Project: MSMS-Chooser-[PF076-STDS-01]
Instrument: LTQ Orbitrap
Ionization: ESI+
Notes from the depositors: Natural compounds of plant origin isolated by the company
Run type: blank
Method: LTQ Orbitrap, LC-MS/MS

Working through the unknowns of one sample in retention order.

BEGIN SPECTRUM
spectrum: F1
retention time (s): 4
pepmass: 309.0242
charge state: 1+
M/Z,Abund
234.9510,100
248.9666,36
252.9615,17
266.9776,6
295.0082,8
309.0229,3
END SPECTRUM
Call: Reads as inorganic or metal-containing ion.

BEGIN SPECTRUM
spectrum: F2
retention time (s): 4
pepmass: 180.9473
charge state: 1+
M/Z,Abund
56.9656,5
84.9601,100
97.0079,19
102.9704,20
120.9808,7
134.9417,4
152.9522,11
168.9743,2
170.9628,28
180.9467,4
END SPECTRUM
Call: Reads as inorganic or metal-containing ion.

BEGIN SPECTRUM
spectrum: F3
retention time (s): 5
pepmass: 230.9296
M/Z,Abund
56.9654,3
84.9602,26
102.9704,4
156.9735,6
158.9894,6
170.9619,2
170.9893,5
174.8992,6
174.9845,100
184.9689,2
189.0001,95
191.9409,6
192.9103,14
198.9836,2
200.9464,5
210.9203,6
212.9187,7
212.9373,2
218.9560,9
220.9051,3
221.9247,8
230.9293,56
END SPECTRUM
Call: Reads as inorganic or metal-containing ion.

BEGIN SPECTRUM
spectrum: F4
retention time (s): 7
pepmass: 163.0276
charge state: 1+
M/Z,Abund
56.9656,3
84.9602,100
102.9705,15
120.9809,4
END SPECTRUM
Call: Reads as inorganic or metal-containing ion.

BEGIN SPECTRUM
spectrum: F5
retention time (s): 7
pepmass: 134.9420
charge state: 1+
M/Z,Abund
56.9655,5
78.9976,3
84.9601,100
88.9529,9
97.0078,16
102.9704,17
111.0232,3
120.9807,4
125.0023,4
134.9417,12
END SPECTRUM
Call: Reads as inorganic or metal-containing ion.

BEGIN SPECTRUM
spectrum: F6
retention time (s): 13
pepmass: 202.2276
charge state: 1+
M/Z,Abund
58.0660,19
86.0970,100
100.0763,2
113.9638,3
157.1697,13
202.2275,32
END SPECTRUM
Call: Tentatively 2,6,10-Trimethyl-2,6,10-triazaundecane, CN(C)CCCN(C)CCCN(C)C (C11H27N3, [M+H]+).
Structure candidates for C11H27N3 [M+H]+, most likely first: 0.63 2,6,10-Trimethyl-2,6,10-triazaundecane, CN(C)CCCN(C)CCCN(C)C; 0.37 something else
Peak assignments: m/z 202.2275 precursor; m/z 157.1697 C9H21N2+; m/z 86.0970 C5H12N+; m/z 58.0660 C3H8N+

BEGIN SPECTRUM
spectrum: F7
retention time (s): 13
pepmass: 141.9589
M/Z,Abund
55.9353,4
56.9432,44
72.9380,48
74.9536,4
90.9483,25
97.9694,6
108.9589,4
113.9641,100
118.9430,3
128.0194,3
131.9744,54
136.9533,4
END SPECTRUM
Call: Reads as inorganic or metal-containing ion.

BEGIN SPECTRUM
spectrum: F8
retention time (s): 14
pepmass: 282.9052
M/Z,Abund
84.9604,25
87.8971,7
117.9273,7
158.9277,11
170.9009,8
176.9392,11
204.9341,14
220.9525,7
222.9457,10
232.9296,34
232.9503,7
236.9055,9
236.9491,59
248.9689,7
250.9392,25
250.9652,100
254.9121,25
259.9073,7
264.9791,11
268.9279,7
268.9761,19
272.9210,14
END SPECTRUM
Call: Precursor loses CO to 254.9121.

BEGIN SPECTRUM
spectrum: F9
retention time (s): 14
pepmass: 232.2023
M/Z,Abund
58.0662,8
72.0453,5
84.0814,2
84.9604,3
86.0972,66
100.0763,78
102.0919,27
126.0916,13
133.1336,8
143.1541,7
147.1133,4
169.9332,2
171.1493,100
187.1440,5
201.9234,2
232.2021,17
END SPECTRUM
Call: Likely formula C11H25N3O2 ([M+H]+, ion C11H26N3O2+).
Peak assignments: m/z 232.2021 precursor; m/z 187.1440 C9H19N2O2+; m/z 171.1493 C9H19N2O+; m/z 147.1133 C6H15N2O2+; m/z 143.1541 C8H19N2+; m/z 133.1336 C6H17N2O+; m/z 126.0916 C7H12NO+; m/z 102.0919 C5H12NO+; m/z 100.0763 C5H10NO+; m/z 86.0972 C5H12N+; m/z 72.0453 C3H6NO+; m/z 58.0662 C3H8N+

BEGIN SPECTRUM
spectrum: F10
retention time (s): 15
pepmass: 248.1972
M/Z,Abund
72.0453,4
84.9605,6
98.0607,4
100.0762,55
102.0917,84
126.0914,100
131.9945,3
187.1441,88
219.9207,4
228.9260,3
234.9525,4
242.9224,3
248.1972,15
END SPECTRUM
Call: Tentative formulas, best first: C11H26N3O3+, score 0.55. If right, neutral C11H25N3O3, [M+H]+. If C11H26N3O3+: peaks explained: 187.1441 C9H19N2O2+, 126.0914 C7H12NO+, 102.0917 C5H12NO+, 100.0762 C5H10NO+, 98.0607 C5H8NO+.

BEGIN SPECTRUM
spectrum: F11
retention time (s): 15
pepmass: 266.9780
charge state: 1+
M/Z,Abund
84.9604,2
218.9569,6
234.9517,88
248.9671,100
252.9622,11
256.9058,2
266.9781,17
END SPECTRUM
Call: Reads as inorganic or metal-containing ion.

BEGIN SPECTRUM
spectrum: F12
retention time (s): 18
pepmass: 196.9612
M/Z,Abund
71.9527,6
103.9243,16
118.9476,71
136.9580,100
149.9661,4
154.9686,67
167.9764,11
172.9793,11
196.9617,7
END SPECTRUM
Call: Reads as inorganic or metal-containing ion.

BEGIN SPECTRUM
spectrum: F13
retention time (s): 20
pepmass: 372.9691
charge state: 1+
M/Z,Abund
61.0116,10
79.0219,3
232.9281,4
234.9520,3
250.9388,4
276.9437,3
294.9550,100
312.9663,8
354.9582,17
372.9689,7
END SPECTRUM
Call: Reads as inorganic or metal-containing ion.

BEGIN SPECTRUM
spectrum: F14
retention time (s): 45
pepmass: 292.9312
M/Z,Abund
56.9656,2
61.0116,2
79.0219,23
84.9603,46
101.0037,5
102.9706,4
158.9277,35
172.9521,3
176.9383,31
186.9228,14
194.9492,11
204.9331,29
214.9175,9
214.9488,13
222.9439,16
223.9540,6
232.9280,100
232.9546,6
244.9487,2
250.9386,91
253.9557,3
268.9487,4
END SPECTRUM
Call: Reads as inorganic or metal-containing ion.

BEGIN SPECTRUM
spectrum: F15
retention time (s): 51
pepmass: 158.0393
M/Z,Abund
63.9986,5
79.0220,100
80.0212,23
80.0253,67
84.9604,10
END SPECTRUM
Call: Likely formula C4H12O2S2 ([M+H]+, ion C4H13O2S2+). The selected precursor is its M+1 isotope peak.

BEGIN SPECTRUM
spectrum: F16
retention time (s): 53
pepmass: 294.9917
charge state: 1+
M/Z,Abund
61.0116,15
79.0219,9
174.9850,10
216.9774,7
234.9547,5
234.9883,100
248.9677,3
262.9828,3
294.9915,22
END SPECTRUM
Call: Reads as inorganic or metal-containing ion.

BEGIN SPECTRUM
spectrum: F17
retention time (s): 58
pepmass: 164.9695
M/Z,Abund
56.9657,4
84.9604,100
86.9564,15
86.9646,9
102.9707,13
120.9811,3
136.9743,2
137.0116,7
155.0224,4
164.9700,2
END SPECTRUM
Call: Reads as inorganic or metal-containing ion.

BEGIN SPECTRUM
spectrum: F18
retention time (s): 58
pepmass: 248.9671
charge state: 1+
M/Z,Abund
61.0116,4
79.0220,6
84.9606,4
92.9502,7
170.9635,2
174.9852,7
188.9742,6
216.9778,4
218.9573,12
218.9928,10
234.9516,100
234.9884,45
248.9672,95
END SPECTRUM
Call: Reads as inorganic or metal-containing ion.

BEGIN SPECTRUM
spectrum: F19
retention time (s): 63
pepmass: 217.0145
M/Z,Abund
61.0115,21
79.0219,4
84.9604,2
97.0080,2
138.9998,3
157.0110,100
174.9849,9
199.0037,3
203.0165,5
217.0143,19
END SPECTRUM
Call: Tentative composition C6H10NaO5S+. The call may need more than this one scan.
Peak assignments: m/z 217.0143 precursor; m/z 157.0110 C4H6NaO5+; m/z 79.0219 C2H7OS+; m/z 61.0115 C2H5S+

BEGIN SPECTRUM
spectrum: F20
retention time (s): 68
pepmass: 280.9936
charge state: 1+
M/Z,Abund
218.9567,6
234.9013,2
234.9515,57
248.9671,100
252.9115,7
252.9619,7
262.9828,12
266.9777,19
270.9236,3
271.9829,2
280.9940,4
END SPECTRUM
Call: Reads as inorganic or metal-containing ion.

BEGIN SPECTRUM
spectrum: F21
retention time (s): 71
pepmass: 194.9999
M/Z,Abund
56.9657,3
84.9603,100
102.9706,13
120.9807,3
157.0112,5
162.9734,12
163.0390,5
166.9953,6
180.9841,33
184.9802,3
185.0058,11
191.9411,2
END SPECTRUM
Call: Reads as inorganic or metal-containing ion.

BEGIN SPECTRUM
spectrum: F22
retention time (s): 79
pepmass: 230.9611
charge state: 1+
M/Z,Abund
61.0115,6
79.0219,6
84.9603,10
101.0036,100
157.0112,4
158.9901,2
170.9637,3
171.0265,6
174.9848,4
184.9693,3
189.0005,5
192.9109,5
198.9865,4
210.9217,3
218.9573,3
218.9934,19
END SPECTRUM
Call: Probably not a sample metabolite as such: calcium adduct ion, CaC6H6NO4Cl+.
